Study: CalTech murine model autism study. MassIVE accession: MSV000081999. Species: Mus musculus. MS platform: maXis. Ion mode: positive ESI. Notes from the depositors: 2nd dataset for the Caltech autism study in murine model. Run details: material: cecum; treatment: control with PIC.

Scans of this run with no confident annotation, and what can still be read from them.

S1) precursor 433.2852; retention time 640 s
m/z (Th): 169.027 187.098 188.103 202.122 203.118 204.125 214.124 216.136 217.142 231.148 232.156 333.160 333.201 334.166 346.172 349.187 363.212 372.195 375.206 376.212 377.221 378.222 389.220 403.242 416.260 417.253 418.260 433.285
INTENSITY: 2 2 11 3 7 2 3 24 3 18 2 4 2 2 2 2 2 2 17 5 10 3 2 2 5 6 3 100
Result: Best ion formula, uncertain: C28H37N2O2+. This scan alone may not settle the call.
Annotated peaks: 433.285 C28H37N2O2+ (precursor); 417.253 C27H33N2O2+; 416.260 C28H34NO2+; 389.220 C25H29N2O2+; 377.221 C24H29N2O2+; 375.206 C24H27N2O2+; 333.160 C21H21N2O2+; 231.148 C14H19N2O+; 214.124 C14H16NO+; 203.118 C12H15N2O+; 202.122 C13H16NO+

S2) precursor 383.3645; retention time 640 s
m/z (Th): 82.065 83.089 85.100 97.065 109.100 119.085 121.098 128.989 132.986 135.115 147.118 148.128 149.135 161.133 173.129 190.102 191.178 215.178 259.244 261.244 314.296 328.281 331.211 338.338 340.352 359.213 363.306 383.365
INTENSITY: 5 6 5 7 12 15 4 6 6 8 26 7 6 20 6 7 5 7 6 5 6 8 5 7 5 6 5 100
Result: Best ion formula, uncertain: C28H47+. This scan alone may not settle the call.

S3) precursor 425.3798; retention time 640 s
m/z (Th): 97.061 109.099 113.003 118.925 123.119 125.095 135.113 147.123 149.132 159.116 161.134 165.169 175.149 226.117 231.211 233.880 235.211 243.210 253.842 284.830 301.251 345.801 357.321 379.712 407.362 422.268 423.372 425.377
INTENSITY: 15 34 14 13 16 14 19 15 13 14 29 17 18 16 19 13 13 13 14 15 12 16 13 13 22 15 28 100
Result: Best ion formula, uncertain: C30H49O+. This scan alone may not settle the call. Much of the strong signal is not assigned to this ion.

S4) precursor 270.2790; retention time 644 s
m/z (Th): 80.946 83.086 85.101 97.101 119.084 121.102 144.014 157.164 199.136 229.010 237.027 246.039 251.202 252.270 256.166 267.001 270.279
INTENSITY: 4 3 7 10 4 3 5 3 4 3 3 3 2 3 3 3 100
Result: Likely formula C17H35NO ([M+H]+, ion C17H36NO+).

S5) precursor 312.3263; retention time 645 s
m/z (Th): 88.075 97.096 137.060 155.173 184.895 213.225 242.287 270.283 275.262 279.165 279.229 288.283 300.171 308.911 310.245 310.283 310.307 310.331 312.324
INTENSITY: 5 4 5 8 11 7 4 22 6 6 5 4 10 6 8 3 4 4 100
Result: Best ion formula, uncertain: C20H42NO+. This scan alone may not settle the call.

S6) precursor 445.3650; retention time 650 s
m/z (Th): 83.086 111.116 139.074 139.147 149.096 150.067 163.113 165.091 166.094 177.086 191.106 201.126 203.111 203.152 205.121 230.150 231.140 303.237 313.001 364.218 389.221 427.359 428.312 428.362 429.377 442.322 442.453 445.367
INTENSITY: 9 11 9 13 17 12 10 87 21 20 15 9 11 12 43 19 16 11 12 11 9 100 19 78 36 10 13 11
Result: Best ion formula, uncertain: C29H49O3+. This scan alone may not settle the call.
Annotated peaks: 445.367 C29H49O3+ (precursor); 427.359 C29H47O2+; 205.121 C13H17O2+; 201.126 C14H17O+; 191.106 C12H15O2+; 165.091 C10H13O2+; 163.113 C11H15O+; 149.096 C10H13O+; 139.147 C10H19+; 139.074 C8H11O2+; 111.116 C8H15+; 83.086 C6H11+

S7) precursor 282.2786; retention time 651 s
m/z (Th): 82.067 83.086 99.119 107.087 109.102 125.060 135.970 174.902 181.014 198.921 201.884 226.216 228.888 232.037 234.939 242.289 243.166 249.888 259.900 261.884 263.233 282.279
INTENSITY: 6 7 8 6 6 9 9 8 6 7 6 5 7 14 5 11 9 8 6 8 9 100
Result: Best ion formula, uncertain: C18H36NO+. This scan alone may not settle the call.

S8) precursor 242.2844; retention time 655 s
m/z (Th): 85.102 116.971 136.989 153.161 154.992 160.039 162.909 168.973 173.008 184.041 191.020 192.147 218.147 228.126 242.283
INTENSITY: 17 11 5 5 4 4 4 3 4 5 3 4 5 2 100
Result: Composition C16H36N+; not identified further.

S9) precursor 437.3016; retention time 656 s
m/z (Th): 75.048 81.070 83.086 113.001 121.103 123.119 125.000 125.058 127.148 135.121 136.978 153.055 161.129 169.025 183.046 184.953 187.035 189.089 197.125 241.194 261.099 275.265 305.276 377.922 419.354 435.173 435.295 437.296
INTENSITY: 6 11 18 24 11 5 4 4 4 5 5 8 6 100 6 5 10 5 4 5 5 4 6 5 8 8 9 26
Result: Low-mass fragments fit 83.086 C6H11+, 81.070 C6H9+.

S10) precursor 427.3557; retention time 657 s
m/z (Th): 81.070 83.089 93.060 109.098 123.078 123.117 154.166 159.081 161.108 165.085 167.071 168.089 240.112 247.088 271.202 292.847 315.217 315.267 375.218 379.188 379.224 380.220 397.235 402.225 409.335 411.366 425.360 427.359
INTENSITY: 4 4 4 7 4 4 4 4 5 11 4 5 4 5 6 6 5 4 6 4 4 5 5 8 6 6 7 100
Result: Best ion formula, uncertain: C29H47O2+. This scan alone may not settle the call.

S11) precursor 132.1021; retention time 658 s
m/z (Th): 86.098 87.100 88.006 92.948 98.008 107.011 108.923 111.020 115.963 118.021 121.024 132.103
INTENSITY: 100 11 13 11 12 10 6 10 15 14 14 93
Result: Composition C6H14NO2+; not identified further. This scan alone may not settle the call.

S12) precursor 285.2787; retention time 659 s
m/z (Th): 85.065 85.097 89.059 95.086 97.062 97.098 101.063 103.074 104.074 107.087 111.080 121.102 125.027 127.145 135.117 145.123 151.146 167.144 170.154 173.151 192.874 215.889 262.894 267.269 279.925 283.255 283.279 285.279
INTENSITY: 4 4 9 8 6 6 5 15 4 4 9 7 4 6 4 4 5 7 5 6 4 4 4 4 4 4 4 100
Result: [M+H]+ of C18H36O2; a weak lead is ethyl hexadecanoate, CCCCCCCCCCCCCCCC(=O)OCC or something close to it.

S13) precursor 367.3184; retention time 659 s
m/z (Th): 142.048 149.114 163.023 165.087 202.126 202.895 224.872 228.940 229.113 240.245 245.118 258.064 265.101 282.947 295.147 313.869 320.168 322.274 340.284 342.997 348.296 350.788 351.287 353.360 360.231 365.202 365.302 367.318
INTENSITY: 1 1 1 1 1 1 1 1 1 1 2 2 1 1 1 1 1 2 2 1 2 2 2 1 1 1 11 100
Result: Best ion formula, uncertain: C21H44NaO3+. This scan alone may not settle the call.

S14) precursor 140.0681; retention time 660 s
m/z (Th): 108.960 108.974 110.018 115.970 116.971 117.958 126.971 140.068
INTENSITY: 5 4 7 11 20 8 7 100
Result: Best ion formula, uncertain: C5H11NNaO2+. Another ion of the same compound would help confirm this.

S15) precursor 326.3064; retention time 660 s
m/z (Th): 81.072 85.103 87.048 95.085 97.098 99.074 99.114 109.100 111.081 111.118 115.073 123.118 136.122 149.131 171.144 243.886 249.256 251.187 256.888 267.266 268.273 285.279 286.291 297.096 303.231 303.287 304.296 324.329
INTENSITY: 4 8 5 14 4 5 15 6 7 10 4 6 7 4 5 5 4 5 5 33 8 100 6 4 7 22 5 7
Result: Best ion formula, uncertain: C20H40NO2+.
Annotated peaks: 285.279 C18H37O2+; 267.266 C18H35O+; 249.256 C18H33+; 123.118 C9H15+; 111.081 C7H11O+; 109.100 C8H13+; 95.085 C7H11+
